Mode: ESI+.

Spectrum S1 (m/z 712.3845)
183.148(0.449) = C10H19N2O+
211.143(0.470) = C11H19N2O2+
213.123(0.676)
217.118(0.583)
298.176(0.434)
312.192(1.000)
397.244(0.428)
427.255(0.997)
496.312(0.580)
597.325(0.360)
What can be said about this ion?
Likely formula C32H53N7O11 ([M+H]+, ion C32H54N7O11+). Estimated probability 0.81. RT 273 s.

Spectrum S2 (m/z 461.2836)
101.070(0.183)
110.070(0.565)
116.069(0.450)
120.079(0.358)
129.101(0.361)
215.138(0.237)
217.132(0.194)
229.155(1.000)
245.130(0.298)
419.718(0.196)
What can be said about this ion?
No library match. No formula scored well. Fragments with one fitting formula: 116.069 C5H10NO2+, 101.070 C4H9N2O+. RT 273 s.

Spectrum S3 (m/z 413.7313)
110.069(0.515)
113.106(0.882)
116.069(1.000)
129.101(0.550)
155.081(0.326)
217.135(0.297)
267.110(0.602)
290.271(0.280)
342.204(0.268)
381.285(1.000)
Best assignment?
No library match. No formula scored well. Fragments with one fitting formula: 116.069 C5H10NO2+, 113.106 C6H13N2+. RT 278 s.

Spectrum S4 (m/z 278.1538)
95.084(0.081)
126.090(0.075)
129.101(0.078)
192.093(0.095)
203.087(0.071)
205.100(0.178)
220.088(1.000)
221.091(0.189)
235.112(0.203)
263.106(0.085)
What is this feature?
Reads as calcium adduct ion (CaC15H26O2+). Estimated probability 0.52. RT 286 s.

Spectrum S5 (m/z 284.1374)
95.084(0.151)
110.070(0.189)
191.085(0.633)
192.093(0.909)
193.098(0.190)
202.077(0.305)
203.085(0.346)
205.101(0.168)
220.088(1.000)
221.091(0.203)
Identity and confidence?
Reads as calcium adduct ion (CaC10H25N2O3Na+). Estimated probability 0.52. RT 291 s.

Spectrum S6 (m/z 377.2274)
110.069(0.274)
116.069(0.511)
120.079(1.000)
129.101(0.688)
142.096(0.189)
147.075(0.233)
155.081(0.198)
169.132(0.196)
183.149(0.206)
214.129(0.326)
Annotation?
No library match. No formula scored well. Fragments with one fitting formula: 116.069 C5H10NO2+. RT 291 s.

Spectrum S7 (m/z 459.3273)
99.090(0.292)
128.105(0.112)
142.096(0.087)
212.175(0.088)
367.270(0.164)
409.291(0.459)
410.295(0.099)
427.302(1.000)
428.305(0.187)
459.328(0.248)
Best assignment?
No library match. No formula scored well. Losses from the precursor: CH4O to 427.302. Fragments with one fitting formula: 99.090 C5H11N2+. RT 292 s.

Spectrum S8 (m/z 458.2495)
112.086(0.169) = C5H10N3+
116.069(0.297) = C5H10NO2+
120.079(0.195) = C8H10N+
129.102(0.245)
197.104(0.198) = C13H13N2+
413.231(0.184)
430.255(1.000) = C21H32N7O3+ (CO lost)
431.257(0.209)
441.318(0.227)
458.252(0.693) = C22H32N7O4+ (precursor)
What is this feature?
Tentative composition C22H32N7O4+. A better scan would help confirm this. Estimated probability 0.70. RT 301 s.

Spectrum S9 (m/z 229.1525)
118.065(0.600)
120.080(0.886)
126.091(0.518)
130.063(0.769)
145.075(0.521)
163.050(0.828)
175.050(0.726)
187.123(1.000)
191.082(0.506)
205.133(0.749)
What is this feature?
Tentative composition C11H21N2O3+. Possibly formed in the source. Much of the strong signal is not assigned to this ion. RT 302 s.

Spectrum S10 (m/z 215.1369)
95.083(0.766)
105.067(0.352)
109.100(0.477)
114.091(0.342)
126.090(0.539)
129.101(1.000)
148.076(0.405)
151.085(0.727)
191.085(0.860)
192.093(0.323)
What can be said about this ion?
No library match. No formula scored well. RT 307 s.

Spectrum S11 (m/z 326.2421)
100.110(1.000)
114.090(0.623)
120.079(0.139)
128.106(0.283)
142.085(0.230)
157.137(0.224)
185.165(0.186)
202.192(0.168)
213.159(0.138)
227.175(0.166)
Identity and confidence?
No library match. Ranked ion formulas (unconfirmed): C17H32N3O3+ 0.33. Fragments with one fitting formula: 100.110 C6H14N+. RT 312 s.

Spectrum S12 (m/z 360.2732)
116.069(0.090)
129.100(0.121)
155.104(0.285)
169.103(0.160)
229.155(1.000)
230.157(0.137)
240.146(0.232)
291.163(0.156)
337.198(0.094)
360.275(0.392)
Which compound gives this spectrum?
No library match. Ranked ion formulas (unconfirmed): C19H38NO5+ 0.18. Fragments with one fitting formula: 116.069 C5H10NO2+. RT 316 s.

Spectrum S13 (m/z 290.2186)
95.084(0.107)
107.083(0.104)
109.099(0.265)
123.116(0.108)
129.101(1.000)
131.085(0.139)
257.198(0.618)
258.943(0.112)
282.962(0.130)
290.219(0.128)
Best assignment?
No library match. No formula scored well. Fragments with one fitting formula: 131.085 C10H11+, 123.116 C9H15+. RT 317 s.

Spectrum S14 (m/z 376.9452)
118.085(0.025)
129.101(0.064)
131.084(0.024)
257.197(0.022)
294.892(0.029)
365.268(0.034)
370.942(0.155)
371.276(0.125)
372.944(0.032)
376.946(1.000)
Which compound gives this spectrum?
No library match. No formula scored well. Fragments with one fitting formula: 118.085 C5H12NO2+. RT 318 s.

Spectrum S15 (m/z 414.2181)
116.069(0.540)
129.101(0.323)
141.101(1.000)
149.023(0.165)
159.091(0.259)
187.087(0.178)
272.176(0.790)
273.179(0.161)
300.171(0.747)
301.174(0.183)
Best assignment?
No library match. Ranked ion formulas (unconfirmed): C23H32N3O2S+ 0.15. Fragments with one fitting formula: 116.069 C5H10NO2+. RT 338 s.

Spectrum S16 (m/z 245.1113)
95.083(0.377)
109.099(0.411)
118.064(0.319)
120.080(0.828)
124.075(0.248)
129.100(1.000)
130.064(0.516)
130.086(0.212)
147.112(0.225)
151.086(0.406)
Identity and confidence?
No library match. Ranked ion formulas (unconfirmed): C10H17N2O5+ 0.48. Fragments with one fitting formula: 118.064 C8H8N+. RT 338 s.

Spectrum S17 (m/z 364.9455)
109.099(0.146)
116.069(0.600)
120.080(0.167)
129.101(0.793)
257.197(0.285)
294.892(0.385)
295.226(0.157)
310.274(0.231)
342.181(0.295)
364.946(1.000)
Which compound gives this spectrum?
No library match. No formula scored well. Fragments with one fitting formula: 116.069 C5H10NO2+. RT 339 s.

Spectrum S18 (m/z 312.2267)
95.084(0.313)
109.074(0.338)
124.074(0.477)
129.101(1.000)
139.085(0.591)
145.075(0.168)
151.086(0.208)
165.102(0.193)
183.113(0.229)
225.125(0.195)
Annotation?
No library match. Ranked ion formulas (unconfirmed): C16H30N3O3+ 0.30. RT 345 s.

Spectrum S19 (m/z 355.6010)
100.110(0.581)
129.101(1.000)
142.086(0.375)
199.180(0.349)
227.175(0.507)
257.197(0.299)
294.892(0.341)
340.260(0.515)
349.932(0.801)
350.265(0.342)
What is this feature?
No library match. No formula scored well. Fragments with one fitting formula: 100.110 C6H14N+. RT 345 s.

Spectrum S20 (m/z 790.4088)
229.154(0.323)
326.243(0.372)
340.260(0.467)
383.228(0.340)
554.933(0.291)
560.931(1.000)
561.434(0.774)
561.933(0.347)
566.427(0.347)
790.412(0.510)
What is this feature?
Tentative composition C41H56N7O9+. Estimated probability 0.58. RT 347 s.
Structure candidates for C41H55N7O9 [M+H]+, most likely first: CCC(C)C(NC(=O)C1CCCN1C(=O)CNC(=O)C1CCCN1C(=O)C(Cc1ccccc1)NC(=O)C1CCCN1C(=O)C(N)Cc1ccc(O)cc1)C(=O)O: 0.38; CCC(C)C(NC(=O)C1CCCN1C(=O)C(Cc1ccccc1)NC(=O)C1CCCN1C(=O)CNC(=O)C1CCCN1C(=O)C(N)Cc1ccc(O)cc1)C(=O)O: 0.03; not listed: 0.59

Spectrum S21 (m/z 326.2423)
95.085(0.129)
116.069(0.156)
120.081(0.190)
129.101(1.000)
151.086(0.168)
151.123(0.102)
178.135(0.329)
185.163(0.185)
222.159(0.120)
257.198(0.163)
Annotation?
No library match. Ranked ion formulas (unconfirmed): C17H32N3O3+ 0.34. Fragments with one fitting formula: 151.123 C9H15N2+, 116.069 C5H10NO2+. RT 354 s.

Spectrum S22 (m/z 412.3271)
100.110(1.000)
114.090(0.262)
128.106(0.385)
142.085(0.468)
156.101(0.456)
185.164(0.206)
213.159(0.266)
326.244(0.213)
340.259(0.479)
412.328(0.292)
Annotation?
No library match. No formula scored well. Fragments with one fitting formula: 100.110 C6H14N+. RT 378 s.

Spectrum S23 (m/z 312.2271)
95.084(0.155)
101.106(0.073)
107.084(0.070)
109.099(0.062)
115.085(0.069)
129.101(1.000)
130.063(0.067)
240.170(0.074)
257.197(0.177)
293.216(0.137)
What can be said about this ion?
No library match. Ranked ion formulas (unconfirmed): C16H30N3O3+ 0.26. Fragments with one fitting formula: 115.085 C5H11N2O+, 101.106 C5H13N2+. RT 383 s.

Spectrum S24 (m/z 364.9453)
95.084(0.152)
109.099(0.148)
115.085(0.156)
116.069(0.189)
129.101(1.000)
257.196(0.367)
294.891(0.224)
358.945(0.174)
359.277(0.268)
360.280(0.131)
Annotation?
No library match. No formula scored well. Fragments with one fitting formula: 116.069 C5H10NO2+, 115.085 C5H11N2O+. RT 389 s.

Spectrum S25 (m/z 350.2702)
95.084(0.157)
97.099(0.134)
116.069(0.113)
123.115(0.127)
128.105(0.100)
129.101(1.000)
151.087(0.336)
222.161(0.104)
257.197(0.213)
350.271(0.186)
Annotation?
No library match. No formula scored well. Fragments with one fitting formula: 116.069 C5H10NO2+, 97.099 C7H13+. RT 400 s.

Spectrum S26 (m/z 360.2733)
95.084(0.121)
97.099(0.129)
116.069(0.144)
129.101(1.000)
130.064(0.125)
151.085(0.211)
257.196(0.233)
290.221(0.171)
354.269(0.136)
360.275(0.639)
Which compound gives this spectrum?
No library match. No formula scored well. Fragments with one fitting formula: 116.069 C5H10NO2+, 97.099 C7H13+. RT 413 s.

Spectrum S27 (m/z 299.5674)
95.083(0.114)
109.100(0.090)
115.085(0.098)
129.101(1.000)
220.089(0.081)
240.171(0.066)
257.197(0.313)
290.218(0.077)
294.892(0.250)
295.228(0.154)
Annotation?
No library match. No formula scored well. RT 416 s.

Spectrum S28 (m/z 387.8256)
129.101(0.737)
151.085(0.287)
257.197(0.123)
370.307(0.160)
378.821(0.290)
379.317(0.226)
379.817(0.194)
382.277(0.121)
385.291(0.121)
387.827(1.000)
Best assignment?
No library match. No formula scored well. RT 428 s.

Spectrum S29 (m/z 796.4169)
159.092(0.077) = C10H11N2+
413.182(0.257)
414.185(0.118)
431.192(0.083)
512.250(0.199)
513.253(0.125)
530.261(0.104)
531.264(0.061)
683.337(0.141)
796.421(1.000) = C38H59N7NaO10+ (precursor)
Which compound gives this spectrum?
Likely formula C38H59N7O10 ([M+Na]+, ion C38H59N7NaO10+). Another ion of the same compound would help confirm this. Estimated probability 0.72. RT 432 s.

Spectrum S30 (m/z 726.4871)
142.085(0.053) = C7H12NO2+
185.165(0.067) = C10H21N2O+
196.133(0.166) = C11H18NO2+
213.160(0.171)
326.243(1.000)
327.247(0.191)
439.328(0.428)
440.331(0.110)
552.412(0.254)
553.415(0.087)
What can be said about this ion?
Likely formula C39H63N7O6 ([M+H]+, ion C39H64N7O6+). Estimated probability 0.81. RT 434 s.
Structure candidates for C39H63N7O6 [M+H]+, most likely first: CNC(C(=O)NC(C(=O)N(C)C(C(=O)N(C)C(C(=O)N(C)C(C(=O)NCC(=O)c1c[nH]c2ccccc12)C(C)C)C(C)C)C(C)C)C(C)C)C(C)C (in silico): 0.15; CC(C)C(N)C(=O)N(C)C(C(=O)N(C)C(C(=O)N(C)C(C(=O)N(C)C(C(=O)NCC(=O)c1c[nH]c2ccccc12)C(C)C)C(C)C)C(C)C)C(C)C (in silico): 0.03; not listed: 0.82

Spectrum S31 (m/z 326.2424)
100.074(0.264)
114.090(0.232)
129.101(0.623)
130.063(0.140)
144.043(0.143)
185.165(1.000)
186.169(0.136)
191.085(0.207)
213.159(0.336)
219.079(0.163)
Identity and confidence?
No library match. Ranked ion formulas (unconfirmed): C17H32N3O3+ 0.36. RT 435 s.

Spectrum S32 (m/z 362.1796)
114.089(0.115)
129.101(0.391)
155.069(1.000) = C8H11O3+
173.081(0.139)
185.165(0.137)
195.063(0.165) = C10H11O4+
196.133(0.133) = C11H18NO2+
213.159(0.112)
281.099(0.315) = C14H17O6+ (C2H11NO2 lost)
326.243(0.207)
Best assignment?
[M+NH4]+ of C16H24O8; best candidate, uncertain: CC1CC(=O)OC(C)CC(=O)OC(C)CC(=O)OC(C)CC(=O)O1. Another ion of the same compound would help confirm this. Estimated probability 0.56. RT 438 s.

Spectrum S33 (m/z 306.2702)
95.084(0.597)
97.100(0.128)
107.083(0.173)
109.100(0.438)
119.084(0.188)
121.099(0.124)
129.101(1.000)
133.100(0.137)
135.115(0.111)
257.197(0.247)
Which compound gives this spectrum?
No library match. No formula scored well. Fragments with one fitting formula: 97.100 C7H13+. RT 447 s.

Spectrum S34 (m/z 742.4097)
227.176(0.163)
326.244(0.764)
327.246(0.196)
340.260(1.000)
341.263(0.236)
439.328(0.170)
453.343(0.491)
454.348(0.165)
566.427(0.253) = C35H56N3O3+
567.431(0.204)
Best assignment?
Likely formula C37H55N7O9 ([M+H]+, ion C37H56N7O9+). A better scan would help confirm this. Estimated probability 0.85. RT 456 s.

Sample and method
Organism: Xenorhabdus
Instrument: impact
Preparation in this study: Bacterial culture extracts analysed by UPLC-HRMS on a Bruker impact QTOF instrument.
Data set: Xenorhabdus Photorhabdus GoetheUni
Tags: Xenorhabdus, Photorhabus
Repository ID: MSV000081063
